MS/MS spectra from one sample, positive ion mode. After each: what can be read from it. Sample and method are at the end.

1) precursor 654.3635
72.0451 (I=20)
79.0551 (I=79) (C6H7+)
91.0544 (I=11)
105.0701 (I=16)
107.0495 (I=1000) (C7H7O+)
107.0860 (I=17)
109.1015 (I=11)
119.0854 (I=20)
121.1010 (I=11)
133.1012 (I=48) (C10H13+)
134.0965 (I=476) (C9H12N+)
143.0855 (I=17)
145.1015 (I=16)
149.0599 (I=159) (C9H9O2+)
155.0855 (I=15)
157.1016 (I=19)
169.1008 (I=13)
171.1165 (I=10)
183.1178 (I=10)
192.1022 (I=15)
194.1176 (I=877) (C11H16NO2+)
197.1334 (I=11)
233.1295 (I=11)
281.1895 (I=13)
474.3008 (I=13)
534.3203 (I=43) (C33H44NO5+)
594.3430 (I=202) (C35H48NO7+ loss of C2H4O2)
654.3640 (I=197) (precursor)
Best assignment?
[M+H]+ of C37H51NO9; a weak lead is C=C1C(OC(=O)CC(c2ccccc2)N(C)C)CCC2(C)C(OC(C)=O)C(O)C3=C(C)C(OC(C)=O)CC(C(OC(C)=O)C12)C3(C)C or something close to it. Class: Prenol lipids. Confidence 0.51. Collision energy 27.5.
Chance of each structure for C37H51NO9 [M+H]+: C=C1C(OC(=O)CC(c2ccccc2)N(C)C)CCC2(C)C(OC(C)=O)C(O)C3=C(C)C(OC(C)=O)CC(C(OC(C)=O)C12)C3(C)C: 0.06; C=C1C(OC(=O)CC(c2ccccc2)N(C)C)CCC2(C)C(O)C(OC(C)=O)C3=C(C)C(OC(C)=O)CC(C(OC(C)=O)C12)C3(C)C: 0.06; Taxuspine Z, C=C1C(OC(=O)CC(c2ccccc2)N(C)C)CCC2(C)C(OC(C)=O)C(OC(C)=O)C3=C(C)C(OC(C)=O)CC(C(O)C12)C3(C)C: 0.05; other: 0.83

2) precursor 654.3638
79.0548 (I=92) (C6H7+)
93.0702 (I=38)
105.0702 (I=102) (C8H9+)
107.0496 (I=996) (C7H7O+)
107.0861 (I=32)
119.0858 (I=130) (C9H11+)
121.1012 (I=35)
131.0852 (I=35)
133.1012 (I=97) (C10H13+)
134.0963 (I=108) (C9H12N+)
143.0856 (I=75) (C11H11+)
145.1013 (I=81) (C11H13+)
149.0597 (I=194) (C9H9O2+)
155.0853 (I=30)
157.1014 (I=122) (C12H13+)
159.1162 (I=33)
169.1010 (I=103) (C13H13+)
171.1172 (I=35)
173.0961 (I=27)
173.1331 (I=29)
181.1014 (I=27)
183.1164 (I=136) (C14H15+)
194.1176 (I=882) (C11H16NO2+)
195.1175 (I=65) (C15H15+)
197.1330 (I=125) (C15H17+)
207.1176 (I=30)
211.1489 (I=27)
221.1328 (I=38)
239.1438 (I=28)
239.1803 (I=35)
248.1551 (I=29)
263.1776 (I=34)
281.1908 (I=123) (C20H25O+)
299.2002 (I=100) (C20H27O2+)
341.2119 (I=131) (C22H29O3+)
654.3632 (I=1000) (precursor)
What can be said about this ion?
[M+H]+ of C37H51NO9; a weak lead is C=C1C(OC(=O)CC(c2ccccc2)N(C)C)CCC2(C)C(OC(C)=O)C(O)C3=C(C)C(OC(C)=O)CC(C(OC(C)=O)C12)C3(C)C or something close to it. Class: Prenol lipids. Confidence 0.50. Collision energy 27.5.
Chance of each structure for C37H51NO9 [M+H]+: C=C1C(OC(=O)CC(c2ccccc2)N(C)C)CCC2(C)C(OC(C)=O)C(O)C3=C(C)C(OC(C)=O)CC(C(OC(C)=O)C12)C3(C)C: 0.06; C=C1C(OC(=O)CC(c2ccccc2)N(C)C)CCC2(C)C(O)C(OC(C)=O)C3=C(C)C(OC(C)=O)CC(C(OC(C)=O)C12)C3(C)C: 0.06; Taxuspine Z, C=C1C(OC(=O)CC(c2ccccc2)N(C)C)CCC2(C)C(OC(C)=O)C(OC(C)=O)C3=C(C)C(OC(C)=O)CC(C(O)C12)C3(C)C: 0.05; other: 0.83

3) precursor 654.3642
79.0548 (I=58) (C6H7+)
91.0547 (I=19)
105.0702 (I=10)
107.0495 (I=814) (C7H7O+)
107.0858 (I=10)
134.0964 (I=77) (C9H12N+)
135.0805 (I=11)
149.0598 (I=157) (C9H9O2+)
194.1175 (I=1000) (C11H16NO2+)
210.1116 (I=12)
474.3000 (I=11)
594.3414 (I=26)
654.3552 (I=61)
Best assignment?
[M+H]+ of C37H51NO9; a weak lead is C=C1C(OC(=O)CC(c2ccccc2)N(C)C)CCC2(C)C(OC(C)=O)C(O)C3=C(C)C(OC(C)=O)CC(C(OC(C)=O)C12)C3(C)C or something close to it. Class: Prenol lipids. Confidence 0.51. Collision energy 27.5.
Chance of each structure for C37H51NO9 [M+H]+: C=C1C(OC(=O)CC(c2ccccc2)N(C)C)CCC2(C)C(OC(C)=O)C(O)C3=C(C)C(OC(C)=O)CC(C(OC(C)=O)C12)C3(C)C: 0.06; C=C1C(OC(=O)CC(c2ccccc2)N(C)C)CCC2(C)C(O)C(OC(C)=O)C3=C(C)C(OC(C)=O)CC(C(OC(C)=O)C12)C3(C)C: 0.06; Taxuspine Z, C=C1C(OC(=O)CC(c2ccccc2)N(C)C)CCC2(C)C(OC(C)=O)C(OC(C)=O)C3=C(C)C(OC(C)=O)CC(C(O)C12)C3(C)C: 0.05; other: 0.83

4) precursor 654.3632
79.0549 (I=76) (C6H7+)
91.0548 (I=16)
105.0703 (I=78) (C8H9+)
107.0495 (I=1000) (C7H7O+)
107.0860 (I=31)
119.0857 (I=160) (C9H11+)
120.0810 (I=70) (C8H10N+)
121.1017 (I=12)
131.0856 (I=14)
133.1014 (I=37)
134.0966 (I=255) (C9H12N+)
135.0806 (I=10)
137.0960 (I=11)
145.1012 (I=29)
149.0597 (I=183) (C9H9O2+)
157.1014 (I=30)
161.0960 (I=12)
169.1008 (I=15)
171.1169 (I=11)
180.1017 (I=29)
185.1321 (I=10)
194.1176 (I=798) (C11H16NO2+)
195.1178 (I=14)
197.1333 (I=11)
281.1908 (I=11)
401.2316 (I=43) (C24H33O5+)
536.2991 (I=16)
594.3430 (I=232) (C35H48NO7+ loss of C2H4O2)
654.3618 (I=316) (precursor)
What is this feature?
[M+H]+ of C37H51NO9; a weak lead is C=C1C(OC(=O)CC(c2ccccc2)N(C)C)CCC2(C)C(OC(C)=O)C(O)C3=C(C)C(OC(C)=O)CC(C(OC(C)=O)C12)C3(C)C or something close to it. Class: Prenol lipids. Confidence 0.51. Collision energy 27.5.
Chance of each structure for C37H51NO9 [M+H]+: C=C1C(OC(=O)CC(c2ccccc2)N(C)C)CCC2(C)C(OC(C)=O)C(O)C3=C(C)C(OC(C)=O)CC(C(OC(C)=O)C12)C3(C)C: 0.06; C=C1C(OC(=O)CC(c2ccccc2)N(C)C)CCC2(C)C(O)C(OC(C)=O)C3=C(C)C(OC(C)=O)CC(C(OC(C)=O)C12)C3(C)C: 0.06; Taxuspine Z, C=C1C(OC(=O)CC(c2ccccc2)N(C)C)CCC2(C)C(OC(C)=O)C(OC(C)=O)C3=C(C)C(OC(C)=O)CC(C(O)C12)C3(C)C: 0.05; other: 0.83

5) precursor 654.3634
72.0448 (I=13)
79.0550 (I=74) (C6H7+)
91.0542 (I=15)
105.0702 (I=122) (C8H9+)
107.0495 (I=1000) (C7H7O+)
107.0857 (I=13)
119.0857 (I=162) (C9H11+)
120.0810 (I=221) (C8H10N+)
121.1013 (I=50) (C9H13+)
131.0491 (I=11)
131.0854 (I=23)
133.1010 (I=23)
134.0965 (I=282) (C9H12N+)
137.0965 (I=13)
145.1008 (I=43) (C11H13+)
149.0596 (I=145) (C9H9O2+)
149.0962 (I=12)
155.0851 (I=14)
157.1009 (I=19)
159.1160 (I=13)
162.0909 (I=63) (C10H12NO+)
169.1008 (I=18)
175.1137 (I=13)
180.1021 (I=21)
181.1013 (I=18)
183.1171 (I=46) (C14H15+)
194.1175 (I=804) (C11H16NO2+)
197.1323 (I=20)
197.2022 (I=12)
234.1404 (I=14)
267.1764 (I=12)
281.1907 (I=15)
401.2329 (I=15)
550.2107 (I=16)
594.3430 (I=157) (C35H48NO7+ loss of C2H4O2)
654.3606 (I=244) (precursor)
What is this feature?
[M+H]+ of C37H51NO9; a weak lead is C=C1C(OC(=O)CC(c2ccccc2)N(C)C)CCC2(C)C(OC(C)=O)C(O)C3=C(C)C(OC(C)=O)CC(C(OC(C)=O)C12)C3(C)C or something close to it. Class: Prenol lipids. Confidence 0.51. Collision energy 27.5.
Chance of each structure for C37H51NO9 [M+H]+: C=C1C(OC(=O)CC(c2ccccc2)N(C)C)CCC2(C)C(OC(C)=O)C(O)C3=C(C)C(OC(C)=O)CC(C(OC(C)=O)C12)C3(C)C: 0.06; C=C1C(OC(=O)CC(c2ccccc2)N(C)C)CCC2(C)C(O)C(OC(C)=O)C3=C(C)C(OC(C)=O)CC(C(OC(C)=O)C12)C3(C)C: 0.06; Taxuspine Z, C=C1C(OC(=O)CC(c2ccccc2)N(C)C)CCC2(C)C(OC(C)=O)C(OC(C)=O)C3=C(C)C(OC(C)=O)CC(C(O)C12)C3(C)C: 0.05; other: 0.83

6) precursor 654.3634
79.0551 (I=81) (C6H7+)
91.0548 (I=20)
93.0704 (I=22)
95.0860 (I=21)
105.0704 (I=87) (C8H9+)
107.0495 (I=1000) (C7H7O+)
107.0862 (I=23)
109.1016 (I=19)
119.0857 (I=84) (C9H11+)
121.1015 (I=58) (C9H13+)
123.0808 (I=19)
131.0857 (I=52) (C10H11+)
133.1012 (I=78) (C10H13+)
134.0965 (I=488) (C9H12N+)
143.0854 (I=55) (C11H11+)
145.1013 (I=63) (C11H13+)
147.1169 (I=21)
149.0601 (I=137) (C9H9O2+)
155.0859 (I=77) (C12H11+)
157.1009 (I=57) (C12H13+)
159.1167 (I=24)
169.1012 (I=69) (C13H13+)
171.1175 (I=22)
173.1330 (I=21)
181.1013 (I=19)
183.1170 (I=67) (C14H15+)
194.1177 (I=918) (C11H16NO2+)
197.1328 (I=55) (C15H17+)
211.1491 (I=19)
221.1323 (I=25)
281.1906 (I=70) (C20H25O+)
299.1995 (I=21)
401.2295 (I=19)
534.3214 (I=46) (C33H44NO5+)
594.3428 (I=579) (C35H48NO7+ loss of C2H4O2)
654.3599 (I=216) (precursor)
Annotation?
[M+H]+ of C37H51NO9; a weak lead is C=C1C(OC(=O)CC(c2ccccc2)N(C)C)CCC2(C)C(OC(C)=O)C(O)C3=C(C)C(OC(C)=O)CC(C(OC(C)=O)C12)C3(C)C or something close to it. Confidence 0.51. Collision energy 27.5.
Chance of each structure for C37H51NO9 [M+H]+: C=C1C(OC(=O)CC(c2ccccc2)N(C)C)CCC2(C)C(OC(C)=O)C(O)C3=C(C)C(OC(C)=O)CC(C(OC(C)=O)C12)C3(C)C: 0.06; C=C1C(OC(=O)CC(c2ccccc2)N(C)C)CCC2(C)C(O)C(OC(C)=O)C3=C(C)C(OC(C)=O)CC(C(OC(C)=O)C12)C3(C)C: 0.06; Taxuspine Z, C=C1C(OC(=O)CC(c2ccccc2)N(C)C)CCC2(C)C(OC(C)=O)C(OC(C)=O)C3=C(C)C(OC(C)=O)CC(C(O)C12)C3(C)C: 0.05; other: 0.83

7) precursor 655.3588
79.0550 (I=44) (C6H7+)
91.0548 (I=1000) (C7H7+)
93.0706 (I=51) (C7H9+)
95.0860 (I=71) (C7H11+)
103.0545 (I=52) (C8H7+)
105.0702 (I=144) (C8H9+)
107.0495 (I=218) (C7H7O+)
107.0862 (I=98) (C8H11+)
108.0532 (I=49)
109.1018 (I=54) (C8H13+)
119.0494 (I=225) (C8H7O+)
119.0854 (I=85) (C9H11+)
120.0808 (I=140) (C8H10N+)
121.1009 (I=58) (C9H13+)
131.0858 (I=53) (C10H11+)
133.1010 (I=91) (C10H13+)
134.0964 (I=287) (C9H12N+)
135.1174 (I=62) (C10H15+)
145.1011 (I=27)
147.1171 (I=29)
157.1018 (I=52) (C12H13+)
159.1171 (I=54) (C12H15+)
169.1016 (I=30)
183.1176 (I=51) (C14H15+)
194.1186 (I=86) (C11H16NO2+)
195.1191 (I=78)
196.1252 (I=50)
197.1330 (I=84) (C15H17+)
209.1332 (I=57) (C16H17+)
210.1124 (I=956) (C11H16NO3+)
237.1645 (I=107) (C18H21+)
252.1876 (I=72)
308.2009 (I=60) (C21H26NO+)
368.2213 (I=50) (C23H30NO3+)
595.3042 (I=100)
655.3589 (I=940) (precursor)
Best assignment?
C36H51N2O9+; most likely C36H50N2O9 as [M+H]+. No structure assigned. Confidence 0.83. Collision energy 27.5.

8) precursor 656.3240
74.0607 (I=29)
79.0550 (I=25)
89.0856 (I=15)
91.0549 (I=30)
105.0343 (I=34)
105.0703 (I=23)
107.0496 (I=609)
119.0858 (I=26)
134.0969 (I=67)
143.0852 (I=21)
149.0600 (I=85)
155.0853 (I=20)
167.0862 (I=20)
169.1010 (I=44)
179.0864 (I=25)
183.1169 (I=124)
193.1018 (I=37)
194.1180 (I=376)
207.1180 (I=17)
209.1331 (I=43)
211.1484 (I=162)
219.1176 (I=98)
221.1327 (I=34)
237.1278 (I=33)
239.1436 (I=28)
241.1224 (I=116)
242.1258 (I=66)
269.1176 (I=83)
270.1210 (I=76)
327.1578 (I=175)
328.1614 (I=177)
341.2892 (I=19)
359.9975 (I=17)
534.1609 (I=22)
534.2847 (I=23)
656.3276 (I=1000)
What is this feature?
Fragments with one fitting formula: 169.1010 C13H13+, 134.0969 C9H12N+, 107.0496 C7H7O+. Formula candidates: C27H50N3O15+ (94% of fragment height). Collision energy 27.5.

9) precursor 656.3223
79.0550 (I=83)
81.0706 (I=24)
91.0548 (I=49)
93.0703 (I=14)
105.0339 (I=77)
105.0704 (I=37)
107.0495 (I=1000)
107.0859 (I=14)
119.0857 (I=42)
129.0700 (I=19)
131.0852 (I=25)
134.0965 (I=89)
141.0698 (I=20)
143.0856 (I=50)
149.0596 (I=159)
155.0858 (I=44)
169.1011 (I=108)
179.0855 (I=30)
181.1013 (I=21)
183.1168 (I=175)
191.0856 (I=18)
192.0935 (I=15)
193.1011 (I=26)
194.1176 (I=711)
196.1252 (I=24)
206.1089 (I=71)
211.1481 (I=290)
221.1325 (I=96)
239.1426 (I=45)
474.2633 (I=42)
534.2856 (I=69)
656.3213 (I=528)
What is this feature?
Formula candidates: C39H46NO8+ (93% of fragment height). Assuming C39H46NO8+: peaks explained: 534.2856 C32H40NO6+, 474.2633 C30H36NO4+, 239.1426 C17H19O+, 221.1325 C17H17+, 211.1481 C16H19+, 194.1176 C11H16NO2+, 183.1168 C14H15+, 169.1011 C13H13+, 155.0858 C12H11+, 149.0596 C9H9O2+, 143.0856 C11H11+, 134.0965 C9H12N+, 119.0857 C9H11+, 107.0495 C7H7O+, 105.0339 C7H5O+, 91.0548 C7H7+, 79.0550 C6H7+. Collision energy 27.5.

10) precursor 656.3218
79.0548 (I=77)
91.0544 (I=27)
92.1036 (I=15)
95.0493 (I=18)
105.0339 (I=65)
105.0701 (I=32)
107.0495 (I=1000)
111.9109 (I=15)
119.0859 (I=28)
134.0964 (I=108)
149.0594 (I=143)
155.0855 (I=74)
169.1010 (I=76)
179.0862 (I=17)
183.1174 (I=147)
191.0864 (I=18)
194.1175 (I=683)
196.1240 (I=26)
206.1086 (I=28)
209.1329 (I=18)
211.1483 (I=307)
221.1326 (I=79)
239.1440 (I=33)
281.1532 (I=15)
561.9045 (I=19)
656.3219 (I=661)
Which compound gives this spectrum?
Formula candidates: C39H46NO8+ (88% of fragment height). Top candidate: [M+H]+ of C39H45NO8. Assuming C39H46NO8+: fragment formulas: 221.1326 C17H17+, 211.1483 C16H19+, 194.1175 C11H16NO2+, 183.1174 C14H15+, 169.1010 C13H13+, 155.0855 C12H11+, 149.0594 C9H9O2+, 134.0964 C9H12N+, 107.0495 C7H7O+, 105.0339 C7H5O+, 79.0548 C6H7+. Collision energy 27.5.

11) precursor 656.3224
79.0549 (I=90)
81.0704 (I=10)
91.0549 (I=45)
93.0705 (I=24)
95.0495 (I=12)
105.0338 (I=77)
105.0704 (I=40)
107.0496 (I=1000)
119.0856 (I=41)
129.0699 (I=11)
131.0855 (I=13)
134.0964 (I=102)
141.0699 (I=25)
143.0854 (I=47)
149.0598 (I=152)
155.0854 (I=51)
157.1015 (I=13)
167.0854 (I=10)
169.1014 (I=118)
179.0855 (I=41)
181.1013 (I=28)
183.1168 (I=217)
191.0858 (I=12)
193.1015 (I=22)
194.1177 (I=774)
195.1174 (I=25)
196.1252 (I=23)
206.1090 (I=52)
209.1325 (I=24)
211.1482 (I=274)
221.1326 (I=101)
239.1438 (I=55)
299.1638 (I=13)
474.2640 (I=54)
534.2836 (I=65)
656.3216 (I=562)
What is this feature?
Formula candidates: C39H46NO8+ (89% of fragment height). Assuming C39H46NO8+: main product ions: 474.2640 C30H36NO4+, 239.1438 C17H19O+, 221.1326 C17H17+, 211.1482 C16H19+, 194.1177 C11H16NO2+, 183.1168 C14H15+, 179.0855 C14H11+, 169.1014 C13H13+, 155.0854 C12H11+, 149.0598 C9H9O2+, 143.0854 C11H11+, 134.0964 C9H12N+, 119.0856 C9H11+, 107.0496 C7H7O+, 105.0704 C8H9+, 105.0338 C7H5O+, 91.0549 C7H7+, 79.0549 C6H7+. Collision energy 27.5.

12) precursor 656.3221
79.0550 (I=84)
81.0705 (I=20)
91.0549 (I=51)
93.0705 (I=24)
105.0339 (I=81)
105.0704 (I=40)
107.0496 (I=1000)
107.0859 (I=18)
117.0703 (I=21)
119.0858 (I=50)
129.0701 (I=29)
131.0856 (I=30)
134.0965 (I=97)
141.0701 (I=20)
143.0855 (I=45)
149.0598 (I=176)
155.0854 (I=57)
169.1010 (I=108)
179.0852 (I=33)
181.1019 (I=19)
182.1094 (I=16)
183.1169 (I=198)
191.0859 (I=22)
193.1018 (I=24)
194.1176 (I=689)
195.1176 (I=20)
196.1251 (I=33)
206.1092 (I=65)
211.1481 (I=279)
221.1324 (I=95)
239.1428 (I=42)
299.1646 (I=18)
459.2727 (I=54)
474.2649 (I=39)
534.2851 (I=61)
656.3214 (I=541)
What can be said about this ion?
Formula candidates: C39H46NO8+ (89% of fragment height). Assuming C39H46NO8+: main product ions: 534.2851 C32H40NO6+, 239.1428 C17H19O+, 221.1324 C17H17+, 211.1481 C16H19+, 194.1176 C11H16NO2+, 183.1169 C14H15+, 169.1010 C13H13+, 155.0854 C12H11+, 149.0598 C9H9O2+, 143.0855 C11H11+, 134.0965 C9H12N+, 119.0858 C9H11+, 107.0496 C7H7O+, 105.0704 C8H9+, 105.0339 C7H5O+, 91.0549 C7H7+, 79.0550 C6H7+. Collision energy 27.5.

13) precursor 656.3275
105.0704 (I=323) (C8H9+)
107.0859 (I=235) (C8H11+)
119.0858 (I=293) (C9H11+)
123.0808 (I=120) (C8H11O+)
131.0857 (I=138) (C10H11+)
135.0810 (I=123) (C9H11O+)
143.0857 (I=280) (C11H11+)
145.1015 (I=113) (C11H13+)
149.0960 (I=129) (C10H13O+)
155.0857 (I=305) (C12H11+)
157.1010 (I=123) (C12H13+)
161.0959 (I=127) (C11H13O+)
169.1015 (I=269) (C13H13+)
171.1171 (I=116) (C13H15+)
181.1012 (I=599) (C14H13+)
183.1168 (I=249) (C14H15+)
187.1115 (I=109) (C13H15O+)
193.1018 (I=135) (C15H13+)
195.1173 (I=292) (C15H15+)
199.1119 (I=307) (C14H15O+)
207.1165 (I=220) (C16H15+)
209.1321 (I=274) (C16H17+)
211.1123 (I=197) (C15H15O+)
223.1482 (I=110) (C17H19+)
237.1275 (I=299) (C17H17O+)
237.1641 (I=131) (C18H21+)
251.1787 (I=413) (C19H23+)
261.1646 (I=227) (C20H21+)
267.1743 (I=248) (C19H23O+)
279.1739 (I=1000) (C20H23O+)
297.1852 (I=785) (C20H25O2+)
339.1949 (I=272) (C22H27O3+)
357.2063 (I=530) (C22H29O4+)
399.2190 (I=113)
417.2264 (I=688) (C24H33O6+)
477.2510 (I=199) (C29H35NO5+•)
Best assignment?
Best ion formula, uncertain: C32H50NO13+. Confidence 0.83. Collision energy 27.5.

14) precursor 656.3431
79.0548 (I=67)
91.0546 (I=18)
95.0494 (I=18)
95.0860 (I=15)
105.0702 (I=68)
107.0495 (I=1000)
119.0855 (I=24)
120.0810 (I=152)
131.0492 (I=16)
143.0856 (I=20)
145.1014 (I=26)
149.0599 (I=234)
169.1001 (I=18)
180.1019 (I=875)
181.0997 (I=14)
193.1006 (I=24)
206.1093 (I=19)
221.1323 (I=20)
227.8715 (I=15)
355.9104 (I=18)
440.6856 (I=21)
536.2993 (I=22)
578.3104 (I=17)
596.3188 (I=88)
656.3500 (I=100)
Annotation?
Formula candidates: C36H50NO10+ (79% of fragment height). Assuming C36H50NO10+: assigned ions: 180.1019 C10H14NO2+, 149.0599 C9H9O2+, 120.0810 C8H10N+, 107.0495 C7H7O+, 105.0702 C8H9+, 79.0548 C6H7+. Collision energy 27.5.

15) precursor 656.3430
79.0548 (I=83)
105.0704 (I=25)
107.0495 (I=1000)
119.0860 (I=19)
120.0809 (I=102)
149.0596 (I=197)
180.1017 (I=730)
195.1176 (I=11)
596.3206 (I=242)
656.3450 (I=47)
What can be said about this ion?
Formula candidates: C36H50NO10+ (90% of fragment height). Assuming C36H50NO10+: assigned ions: 596.3206 C34H46NO8+, 180.1017 C10H14NO2+, 149.0596 C9H9O2+, 120.0809 C8H10N+, 107.0495 C7H7O+, 79.0548 C6H7+. Collision energy 27.5.

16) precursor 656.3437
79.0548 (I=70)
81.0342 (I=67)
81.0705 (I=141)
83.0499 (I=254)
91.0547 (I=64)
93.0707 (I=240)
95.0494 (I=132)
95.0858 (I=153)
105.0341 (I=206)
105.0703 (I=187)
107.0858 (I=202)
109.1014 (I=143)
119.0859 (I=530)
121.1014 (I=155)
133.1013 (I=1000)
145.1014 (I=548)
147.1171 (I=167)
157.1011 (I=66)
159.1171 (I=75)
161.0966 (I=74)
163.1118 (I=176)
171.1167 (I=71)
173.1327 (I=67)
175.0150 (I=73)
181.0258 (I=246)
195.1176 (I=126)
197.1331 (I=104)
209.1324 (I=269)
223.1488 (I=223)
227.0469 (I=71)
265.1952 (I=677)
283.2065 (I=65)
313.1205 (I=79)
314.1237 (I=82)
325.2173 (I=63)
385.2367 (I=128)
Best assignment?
Fragments with one fitting formula: 173.1327 C13H17+, 171.1167 C13H15+, 163.1118 C11H15O+, 159.1171 C12H15+, 157.1011 C12H13+, 147.1171 C11H15+, 145.1014 C11H13+, 133.1013 C10H13+, 121.1014 C9H13+, 119.0859 C9H11+, 109.1014 C8H13+, 107.0858 C8H11+, 105.0703 C8H9+, 95.0858 C7H11+, 95.0494 C6H7O+, 91.0547 C7H7+. Collision energy 27.5.

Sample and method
Species named by the depositors: Taxus wallichiana var. chinensis
MS platform: Q Exactive
Dataset: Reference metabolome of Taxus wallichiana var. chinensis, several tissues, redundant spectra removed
